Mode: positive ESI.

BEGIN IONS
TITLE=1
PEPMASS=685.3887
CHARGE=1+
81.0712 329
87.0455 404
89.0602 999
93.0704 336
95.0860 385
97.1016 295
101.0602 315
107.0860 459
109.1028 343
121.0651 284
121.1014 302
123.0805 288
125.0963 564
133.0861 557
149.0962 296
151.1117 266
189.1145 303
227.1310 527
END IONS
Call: Small ions: 151.1117 C10H15O+, 149.0962 C10H13O+, 133.0861 C6H13O3+, 125.0963 C8H13O+, 123.0805 C8H11O+, 121.1014 C9H13+, 121.0651 C8H9O+, 107.0860 C8H11+, 101.0602 C5H9O2+, 97.1016 C7H13+, 95.0860 C7H11+, 93.0704 C7H9+, 89.0602 C4H9O2+. Elutes at 303 s.

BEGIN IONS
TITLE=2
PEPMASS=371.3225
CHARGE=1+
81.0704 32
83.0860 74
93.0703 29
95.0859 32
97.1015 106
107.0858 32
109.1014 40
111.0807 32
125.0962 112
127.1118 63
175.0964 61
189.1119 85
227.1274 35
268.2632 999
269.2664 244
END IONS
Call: Small ions: 127.1118 C8H15O+, 125.0962 C8H13O+, 97.1015 C7H13+, 83.0860 C6H11+. Elutes at 305 s.

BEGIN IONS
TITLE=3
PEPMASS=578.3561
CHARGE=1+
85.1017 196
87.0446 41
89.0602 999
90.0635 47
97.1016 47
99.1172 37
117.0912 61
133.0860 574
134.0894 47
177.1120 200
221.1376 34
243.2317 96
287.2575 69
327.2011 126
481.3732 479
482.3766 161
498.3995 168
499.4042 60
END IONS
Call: Tentatively CCCCCCCCCCCOCCOCCOCCOCCOCCOCCOCCOS(=O)(=O)O or a related isomer (C25H52O11S, [M+NH4]+). Class: Organic sulfuric acids and derivatives. Elutes at 310 s.
Assigned peaks: 85.1017: C6H13+ | 87.0446: C4H7O2+ | 89.0602: C4H9O2+ | 97.1016: C7H13+ | 117.0912: C6H13O2+ | 133.0860: C6H13O3+ | 177.1120: C8H17O4+ | 243.2317: C15H31O2+ | 287.2575: C17H35O3+ | 327.2011: C14H31O8+ | 481.3732: C25H53O8+ (loss of H3NO3S)
Structure candidates for C25H52O11S [M+NH4]+, most likely first: CCCCCCCCCCCOCCOCCOCCOCCOCCOCCOCCOS(=O)(=O)O (51%) | something else (49%)

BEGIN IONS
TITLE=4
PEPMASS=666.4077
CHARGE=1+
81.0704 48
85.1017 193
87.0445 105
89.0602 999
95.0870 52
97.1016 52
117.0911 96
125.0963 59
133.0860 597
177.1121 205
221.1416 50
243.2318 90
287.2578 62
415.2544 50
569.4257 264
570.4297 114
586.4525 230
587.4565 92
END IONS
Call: Ion C29H64NO13S+, likely [M+NH4]+ of C29H60O13S; structure open. Class: Organic sulfuric acids and derivatives. Elutes at 312 s.
Assigned peaks: 81.0704: C6H9+ | 85.1017: C6H13+ | 87.0445: C4H7O2+ | 89.0602: C4H9O2+ | 97.1016: C7H13+ | 117.0911: C6H13O2+ | 125.0963: C8H13O+ | 133.0860: C6H13O3+ | 177.1121: C8H17O4+ | 243.2318: C15H31O2+ | 287.2578: C17H35O3+ | 415.2544: C18H39O10+ | 569.4257: C29H61O10+ (loss of H3NO3S)
Structure candidates for C29H60O13S [M+NH4]+, most likely first: CCCCCCCCCCCOCCOCCOCCOCCOCCOCCOCCOCCOCCOS(=O)(=O)O (in silico) (15%) | something else (85%)

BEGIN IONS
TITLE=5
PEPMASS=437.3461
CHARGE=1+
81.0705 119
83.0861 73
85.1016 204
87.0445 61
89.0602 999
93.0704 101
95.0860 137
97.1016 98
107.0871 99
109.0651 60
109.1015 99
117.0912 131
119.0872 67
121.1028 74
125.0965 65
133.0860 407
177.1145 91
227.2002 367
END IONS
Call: Ion C23H49O7+, likely [M+H]+ of C23H48O7; structure open. Elutes at 312 s.
Assigned peaks: 81.0705: C6H9+ | 83.0861: C6H11+ | 85.1016: C6H13+ | 87.0445: C4H7O2+ | 89.0602: C4H9O2+ | 93.0704: C7H9+ | 95.0860: C7H11+ | 97.1016: C7H13+ | 109.0651: C7H9O+ | 109.1015: C8H13+ | 117.0912: C6H13O2+ | 125.0965: C8H13O+ | 133.0860: C6H13O3+ | 227.2002: C14H27O2+
Structure candidates for C23H48O7 [M+H]+, most likely first: CCCCCCCCCCCOCCOCCOCCOCCOCCOCCO (49%) | something else (51%)

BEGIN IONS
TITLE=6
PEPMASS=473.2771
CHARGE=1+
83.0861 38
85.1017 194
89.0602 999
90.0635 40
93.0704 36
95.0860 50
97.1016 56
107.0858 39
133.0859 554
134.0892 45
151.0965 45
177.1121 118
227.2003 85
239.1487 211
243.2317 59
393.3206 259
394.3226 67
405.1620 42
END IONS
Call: Precursor loses SO3 to 393.3206. Small ions: 133.0859 C6H13O3+, 97.1016 C7H13+, 95.0860 C7H11+, 89.0602 C4H9O2+, 85.1017 C6H13+. Elutes at 308 s.

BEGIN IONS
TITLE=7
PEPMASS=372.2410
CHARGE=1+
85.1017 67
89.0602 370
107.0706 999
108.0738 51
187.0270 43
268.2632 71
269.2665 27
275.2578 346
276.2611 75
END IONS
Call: Likely 2-(2-dodecoxyethoxy)ethyl hydrogen sulfate, CCCCCCCCCCCCOCCOCCOS(=O)(=O)O or a close isomer (C16H34O6S, [M+NH4]+). Class: Organic sulfuric acids and derivatives. Elutes at 313 s.
Assigned peaks: 85.1017: C6H13+ | 89.0602: C4H9O2+ | 107.0706: C4H11O3+ | 187.0270: C4H11O6S+ | 275.2578: C16H35O3+ (loss of H3NO3S)
Structure candidates for C16H34O6S [M+NH4]+, most likely first: 2-(2-dodecoxyethoxy)ethyl hydrogen sulfate, CCCCCCCCCCCCOCCOCCOS(=O)(=O)O (75%) | something else (25%)

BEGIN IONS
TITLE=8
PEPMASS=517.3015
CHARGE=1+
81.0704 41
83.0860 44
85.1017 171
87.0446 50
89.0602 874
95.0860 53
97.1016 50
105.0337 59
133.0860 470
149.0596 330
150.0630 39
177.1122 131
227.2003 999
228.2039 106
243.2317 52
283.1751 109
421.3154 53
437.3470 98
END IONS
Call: Ion formula probably C23H49O10S+. This ion alone may not settle the call. Elutes at 310 s.
Assigned peaks: 81.0704: C6H9+ | 83.0860: C6H11+ | 85.1017: C6H13+ | 87.0446: C4H7O2+ | 89.0602: C4H9O2+ | 95.0860: C7H11+ | 97.1016: C7H13+ | 105.0337: C7H5O+ | 133.0860: C6H13O3+ | 149.0596: C9H9O2+ | 177.1122: C8H17O4+ | 227.2003: C14H27O2+ | 243.2317: C15H31O2+ | 283.1751: C12H27O7+ | 421.3154: C22H45O7+ (loss of CH4O3S) | 437.3470: C23H49O7+ (loss of SO3)

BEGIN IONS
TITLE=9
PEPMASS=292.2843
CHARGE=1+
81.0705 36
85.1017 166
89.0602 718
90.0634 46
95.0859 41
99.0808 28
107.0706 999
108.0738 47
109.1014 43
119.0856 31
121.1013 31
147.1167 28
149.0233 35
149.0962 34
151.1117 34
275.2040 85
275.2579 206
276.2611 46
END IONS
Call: Tentatively 2-(2-dodecoxyethoxy)ethanol, CCCCCCCCCCCCOCCOCCO or a related isomer (C16H34O3, [M+NH4]+). Class: Organooxygen compounds. Elutes at 313 s.
Assigned peaks: 85.1017: C6H13+ | 95.0859: C7H11+ | 107.0706: C4H11O3+ | 109.1014: C8H13+ | 275.2579: C16H35O3+ (loss of NH3)
Structure candidates for C16H34O3 [M+NH4]+, most likely first: 2-(2-dodecoxyethoxy)ethanol, CCCCCCCCCCCCOCCOCCO (51%) | 2-[2-(10-methylundecoxy)ethoxy]ethanol, CC(C)CCCCCCCCCOCCOCCO (4%) | 2-[2-(9-methylundecoxy)ethoxy]ethanol, CCC(C)CCCCCCCCOCCOCCO (3%) | something else (42%)

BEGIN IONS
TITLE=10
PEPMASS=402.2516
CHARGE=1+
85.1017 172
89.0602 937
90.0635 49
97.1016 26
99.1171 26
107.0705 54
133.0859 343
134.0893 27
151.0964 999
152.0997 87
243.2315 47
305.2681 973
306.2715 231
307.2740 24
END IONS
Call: Ion C17H40NO7S+, likely [M+NH4]+ of C17H36O7S; structure open. Elutes at 306 s.
Assigned peaks: 85.1017: C6H13+ | 89.0602: C4H9O2+ | 107.0705: C4H11O3+ | 133.0859: C6H13O3+ | 151.0964: C6H15O4+ | 243.2315: C15H31O2+ | 305.2681: C17H37O4+ (loss of H3NO3S)
Structure candidates for C17H36O7S [M+NH4]+, most likely first: 2-[2-(2-undecoxyethoxy)ethoxy]ethyl hydrogen sulfate, CCCCCCCCCCCOCCOCCOCCOS(=O)(=O)O (38%) | something else (62%)

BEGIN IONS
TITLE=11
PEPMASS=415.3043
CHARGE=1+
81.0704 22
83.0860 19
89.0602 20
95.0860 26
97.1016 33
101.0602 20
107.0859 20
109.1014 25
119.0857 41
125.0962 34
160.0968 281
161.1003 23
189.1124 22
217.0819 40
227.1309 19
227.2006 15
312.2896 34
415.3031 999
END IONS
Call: Ion formula probably C21H44NaO6+. This ion alone may not settle the call. Elutes at 307 s.

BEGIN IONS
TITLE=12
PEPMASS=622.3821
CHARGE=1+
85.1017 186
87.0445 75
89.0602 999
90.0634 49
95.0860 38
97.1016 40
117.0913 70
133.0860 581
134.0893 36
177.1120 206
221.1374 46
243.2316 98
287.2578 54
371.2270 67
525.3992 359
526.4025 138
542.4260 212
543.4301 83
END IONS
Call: Ion C27H60NO12S+, likely [M+NH4]+ of C27H56O12S; structure open. Class: Organic sulfuric acids and derivatives. Elutes at 312 s.
Assigned peaks: 85.1017: C6H13+ | 87.0445: C4H7O2+ | 89.0602: C4H9O2+ | 97.1016: C7H13+ | 117.0913: C6H13O2+ | 133.0860: C6H13O3+ | 177.1120: C8H17O4+ | 243.2316: C15H31O2+ | 287.2578: C17H35O3+ | 371.2270: C16H35O9+ | 525.3992: C27H57O9+ (loss of H3NO3S)
Structure candidates for C27H56O12S [M+NH4]+, most likely first: CCCCCCCCCCCOCCOCCOCCOCCOCCOCCOCCOCCOS(=O)(=O)O (in silico) (16%) | something else (84%)

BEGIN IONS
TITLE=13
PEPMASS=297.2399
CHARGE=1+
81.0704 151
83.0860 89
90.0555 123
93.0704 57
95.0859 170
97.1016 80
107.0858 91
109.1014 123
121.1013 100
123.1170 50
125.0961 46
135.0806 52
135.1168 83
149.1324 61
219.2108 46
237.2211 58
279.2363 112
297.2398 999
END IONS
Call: Likely 2-(2-dodecoxyethoxy)ethanol, CCCCCCCCCCCCOCCOCCO or a close isomer (C16H34O3, [M+Na]+). Class: Organooxygen compounds. This ion alone may not settle the call. Elutes at 313 s.
Assigned peaks: 81.0704: C6H9+ | 83.0860: C6H11+ | 93.0704: C7H9+ | 95.0859: C7H11+ | 97.1016: C7H13+ | 107.0858: C8H11+ | 109.1014: C8H13+ | 121.1013: C9H13+ | 123.1170: C9H15+ | 125.0961: C8H13O+ | 135.1168: C10H15+ | 149.1324: C11H17+ | 219.2108: C16H27+ (loss of H7NaO3) | 237.2211: C16H29O+ (loss of H5NaO2) | 297.2398: C16H34NaO3+ precursor

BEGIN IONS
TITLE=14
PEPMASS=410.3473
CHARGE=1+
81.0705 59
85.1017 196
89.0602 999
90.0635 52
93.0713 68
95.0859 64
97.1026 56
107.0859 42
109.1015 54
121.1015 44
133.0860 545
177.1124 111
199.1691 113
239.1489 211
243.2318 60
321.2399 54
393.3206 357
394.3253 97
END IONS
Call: Tentatively 2-[2-[2-[2-(2-undecoxyethoxy)ethoxy]ethoxy]ethoxy]ethanol, CCCCCCCCCCCOCCOCCOCCOCCOCCO or a related isomer (C21H44O6, [M+NH4]+). Class: Organooxygen compounds. Elutes at 308 s.
Assigned peaks: 81.0705: C6H9+ | 85.1017: C6H13+ | 95.0859: C7H11+ | 107.0859: C8H11+ | 109.1015: C8H13+ | 121.1015: C9H13+ | 199.1691: C12H23O2+ | 239.1489: C10H23O6+ | 393.3206: C21H45O6+ (loss of NH3)
Structure candidates for C21H44O6 [M+NH4]+, most likely first: 2-[2-[2-[2-(2-undecoxyethoxy)ethoxy]ethoxy]ethoxy]ethanol, CCCCCCCCCCCOCCOCCOCCOCCOCCO (63%) | CC(C)CCCCCCCCOCCOCCOCCOCCOCCO (5%) | something else (32%)

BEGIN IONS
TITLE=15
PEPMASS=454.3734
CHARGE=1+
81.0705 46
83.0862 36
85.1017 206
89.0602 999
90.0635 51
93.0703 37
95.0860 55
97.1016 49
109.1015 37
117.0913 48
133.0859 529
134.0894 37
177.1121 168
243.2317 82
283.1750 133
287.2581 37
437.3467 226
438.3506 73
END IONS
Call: Tentatively CCCCCCCCCCCOCCOCCOCCOCCOCCOCCO or a related isomer (C23H48O7, [M+NH4]+). Class: Organooxygen compounds. Elutes at 311 s.
Assigned peaks: 81.0705: C6H9+ | 85.1017: C6H13+ | 89.0602: C4H9O2+ | 95.0860: C7H11+ | 97.1016: C7H13+ | 117.0913: C6H13O2+ | 133.0859: C6H13O3+ | 177.1121: C8H17O4+ | 243.2317: C15H31O2+ | 283.1750: C12H27O7+ | 437.3467: C23H49O7+ (loss of NH3)
Structure candidates for C23H48O7 [M+NH4]+, most likely first: CCCCCCCCCCCOCCOCCOCCOCCOCCOCCO (65%) | something else (35%)

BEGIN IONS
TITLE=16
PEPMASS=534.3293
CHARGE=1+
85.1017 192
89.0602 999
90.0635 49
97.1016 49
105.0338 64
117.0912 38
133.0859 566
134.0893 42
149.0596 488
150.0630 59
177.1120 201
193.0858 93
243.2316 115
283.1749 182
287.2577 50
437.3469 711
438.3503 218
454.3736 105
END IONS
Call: Ion C23H52NO10S+, likely [M+NH4]+ of C23H48O10S; structure open. Class: Organic sulfuric acids and derivatives. Elutes at 311 s.
Assigned peaks: 85.1017: C6H13+ | 89.0602: C4H9O2+ | 97.1016: C7H13+ | 105.0338: C7H5O+ | 133.0859: C6H13O3+ | 149.0596: C9H9O2+ | 177.1120: C8H17O4+ | 193.0858: C11H13O3+ | 243.2316: C15H31O2+ | 283.1749: C12H27O7+ | 287.2577: C17H35O3+ | 437.3469: C23H49O7+ (loss of H3NO3S)
Structure candidates for C23H48O10S [M+NH4]+, most likely first: CCCCCCCCCCCOCCOCCOCCOCCOCCOCCOS(=O)(=O)O (in silico) (19%) | something else (81%)

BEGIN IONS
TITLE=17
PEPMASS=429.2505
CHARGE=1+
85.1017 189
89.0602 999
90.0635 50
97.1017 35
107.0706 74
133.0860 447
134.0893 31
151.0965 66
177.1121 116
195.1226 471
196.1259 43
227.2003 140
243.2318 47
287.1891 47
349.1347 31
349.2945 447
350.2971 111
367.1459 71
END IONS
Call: Ion formula probably C19H41O8S+. Elutes at 306 s.
Assigned peaks: 85.1017: C6H13+ | 89.0602: C4H9O2+ | 107.0706: C4H11O3+ | 133.0860: C6H13O3+ | 151.0965: C6H15O4+ | 177.1121: C8H17O4+ | 195.1226: C8H19O5+ | 227.2003: C14H27O2+ | 243.2318: C15H31O2+ | 349.2945: C19H41O5+ (loss of SO3)
Structure candidates for C19H40O8S [M+H]+, most likely first: CCCCCCCCCCCOCCOCCOCCOCCOS(=O)(=O)O (38%) | something else (62%)

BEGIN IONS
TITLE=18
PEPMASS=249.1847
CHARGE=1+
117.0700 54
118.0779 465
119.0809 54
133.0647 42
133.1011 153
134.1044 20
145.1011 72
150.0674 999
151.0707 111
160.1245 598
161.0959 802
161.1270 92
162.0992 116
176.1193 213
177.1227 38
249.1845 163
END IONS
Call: Ion C16H25O2+, likely [M+H]+ of C16H24O2; structure open. Elutes at 313 s.
Assigned peaks: 117.0700: C9H9+ | 118.0779: C9H10+• | 133.0647: C9H9O+ | 133.1011: C10H13+ | 145.1011: C11H13+ | 150.0674: C9H10O2+• | 160.1245: C12H16+• | 161.0959: C11H13O+ (loss of C5H12O) | 176.1193: C12H16O+• | 249.1845: C16H25O2+ precursor

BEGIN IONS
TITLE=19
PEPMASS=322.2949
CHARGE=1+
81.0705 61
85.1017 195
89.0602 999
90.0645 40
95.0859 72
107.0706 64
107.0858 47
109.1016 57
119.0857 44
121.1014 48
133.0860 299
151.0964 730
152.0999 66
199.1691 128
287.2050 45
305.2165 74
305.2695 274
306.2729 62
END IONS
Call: Tentatively 2-[2-(2-undecoxyethoxy)ethoxy]ethanol, CCCCCCCCCCCOCCOCCOCCO or a related isomer (C17H36O4, [M+NH4]+). Class: Organooxygen compounds. Elutes at 307 s.
Assigned peaks: 81.0705: C6H9+ | 85.1017: C6H13+ | 95.0859: C7H11+ | 107.0706: C4H11O3+ | 107.0858: C8H11+ | 109.1016: C8H13+ | 119.0857: C9H11+ | 121.1014: C9H13+ | 151.0964: C6H15O4+ | 305.2695: C17H37O4+ (loss of NH3)
Structure candidates for C17H36O4 [M+NH4]+, most likely first: 2-[2-(2-undecoxyethoxy)ethoxy]ethanol, CCCCCCCCCCCOCCOCCOCCO (66%) | 2-[2-[2-(9-methyldecoxy)ethoxy]ethoxy]ethanol, CC(C)CCCCCCCCOCCOCCOCCO (7%) | something else (27%)

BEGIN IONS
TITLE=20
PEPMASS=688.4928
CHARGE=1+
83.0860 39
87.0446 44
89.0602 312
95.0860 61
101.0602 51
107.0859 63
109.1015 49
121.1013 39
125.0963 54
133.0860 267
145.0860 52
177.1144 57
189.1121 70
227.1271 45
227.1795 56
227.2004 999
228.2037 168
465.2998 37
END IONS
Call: Tentatively the lipid PA 34:3 (C37H67O8P, [M+NH4]+). This scan alone may not settle the call. Elutes at 315 s.
Assigned peaks: 87.0446: C4H7O2+ | 95.0860: C7H11+ | 101.0602: C5H9O2+ | 107.0859: C8H11+ | 109.1015: C8H13+ | 125.0963: C8H13O+ | 145.0860: C7H13O3+ | 189.1121: C9H17O4+ | 227.1795: C17H23+ | 227.2004: C14H27O2+

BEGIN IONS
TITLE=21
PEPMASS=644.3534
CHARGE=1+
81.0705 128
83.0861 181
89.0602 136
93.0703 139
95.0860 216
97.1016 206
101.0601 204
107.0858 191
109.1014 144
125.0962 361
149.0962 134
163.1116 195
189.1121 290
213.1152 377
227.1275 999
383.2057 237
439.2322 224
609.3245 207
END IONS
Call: Small ions: 149.0962 C10H13O+, 125.0962 C8H13O+, 109.1014 C8H13+, 107.0858 C8H11+, 101.0601 C5H9O2+, 97.1016 C7H13+, 95.0860 C7H11+, 93.0703 C7H9+, 89.0602 C4H9O2+, 83.0861 C6H11+, 81.0705 C6H9+. Ranked ion formulas (unconfirmed): C34H50N3O9+ (91% of fragment height). Elutes at 300 s.

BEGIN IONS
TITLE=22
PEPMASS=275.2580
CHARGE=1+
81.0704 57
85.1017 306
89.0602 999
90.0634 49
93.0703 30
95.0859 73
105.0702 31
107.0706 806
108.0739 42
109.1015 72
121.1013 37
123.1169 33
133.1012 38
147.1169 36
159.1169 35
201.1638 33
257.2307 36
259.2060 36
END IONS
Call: Likely 2-(2-dodecoxyethoxy)ethanol, CCCCCCCCCCCCOCCOCCO or a close isomer (C16H34O3, [M+H]+). Class: Organooxygen compounds. Elutes at 313 s.
Assigned peaks: 81.0704: C6H9+ | 85.1017: C6H13+ | 95.0859: C7H11+ | 107.0706: C4H11O3+ | 109.1015: C8H13+
Structure candidates for C16H34O3 [M+H]+, most likely first: 2-(2-dodecoxyethoxy)ethanol, CCCCCCCCCCCCOCCOCCO (73%) | something else (27%)

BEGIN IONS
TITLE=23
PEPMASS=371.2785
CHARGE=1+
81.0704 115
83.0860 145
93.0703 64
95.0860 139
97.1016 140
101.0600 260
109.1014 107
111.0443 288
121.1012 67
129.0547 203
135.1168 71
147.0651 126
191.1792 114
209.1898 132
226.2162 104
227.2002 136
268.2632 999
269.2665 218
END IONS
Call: Ion formula probably C21H39O5+. This ion alone may not settle the call. Elutes at 309 s.
Assigned peaks: 81.0704: C6H9+ | 83.0860: C6H11+ | 93.0703: C7H9+ | 95.0860: C7H11+ | 97.1016: C7H13+ | 101.0600: C5H9O2+ | 109.1014: C8H13+ | 111.0443: C6H7O2+ | 121.1012: C9H13+ | 129.0547: C6H9O3+ | 135.1168: C10H15+ | 147.0651: C6H11O4+ | 191.1792: C14H23+ | 209.1898: C14H25O+ | 227.2002: C14H27O2+

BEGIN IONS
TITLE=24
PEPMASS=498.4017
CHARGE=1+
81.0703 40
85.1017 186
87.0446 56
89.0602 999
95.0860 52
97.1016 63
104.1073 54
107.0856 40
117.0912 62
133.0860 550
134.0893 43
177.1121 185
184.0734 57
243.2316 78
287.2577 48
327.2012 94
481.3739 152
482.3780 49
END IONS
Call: Tentatively CCCCCCCCCCCOCCOCCOCCOCCOCCOCCOCCO or a related isomer (C25H52O8, [M+NH4]+). Class: Organooxygen compounds. Elutes at 312 s.
Assigned peaks: 81.0703: C6H9+ | 85.1017: C6H13+ | 87.0446: C4H7O2+ | 89.0602: C4H9O2+ | 95.0860: C7H11+ | 97.1016: C7H13+ | 107.0856: C8H11+ | 117.0912: C6H13O2+ | 133.0860: C6H13O3+ | 177.1121: C8H17O4+ | 243.2316: C15H31O2+ | 327.2012: C14H31O8+ | 481.3739: C25H53O8+ (loss of NH3)
Structure candidates for C25H52O8 [M+NH4]+, most likely first: CCCCCCCCCCCOCCOCCOCCOCCOCCOCCOCCO (55%) | something else (45%)

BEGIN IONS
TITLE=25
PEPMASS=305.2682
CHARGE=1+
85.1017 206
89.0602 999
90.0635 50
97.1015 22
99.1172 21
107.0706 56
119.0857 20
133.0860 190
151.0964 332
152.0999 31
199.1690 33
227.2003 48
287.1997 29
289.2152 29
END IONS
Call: Likely 2-[2-(2-undecoxyethoxy)ethoxy]ethanol, CCCCCCCCCCCOCCOCCOCCO or a close isomer (C17H36O4, [M+H]+). Class: Organooxygen compounds. Elutes at 306 s.
Assigned peaks: 85.1017: C6H13+ | 107.0706: C4H11O3+ | 151.0964: C6H15O4+ | 227.2003: C14H27O2+ (loss of C3H10O2)
Structure candidates for C17H36O4 [M+H]+, most likely first: 2-[2-(2-undecoxyethoxy)ethoxy]ethanol, CCCCCCCCCCCOCCOCCOCCO (70%) | 2-[2-[2-(8-methyldecoxy)ethoxy]ethoxy]ethanol, CCC(C)CCCCCCCOCCOCCOCCO (3%) | something else (27%)

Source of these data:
Source given for the study: Bike
Acquired on: Q Exactive
Preparation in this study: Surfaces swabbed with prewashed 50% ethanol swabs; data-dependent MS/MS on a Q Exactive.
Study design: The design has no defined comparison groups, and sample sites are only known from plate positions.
Sample: setting: bike and helmet surfaces; extract: 50% ethanol swab; material: swab of bike, helmet or lock surface
Dataset: Wide MS Course Human Habitat Group 1
Repository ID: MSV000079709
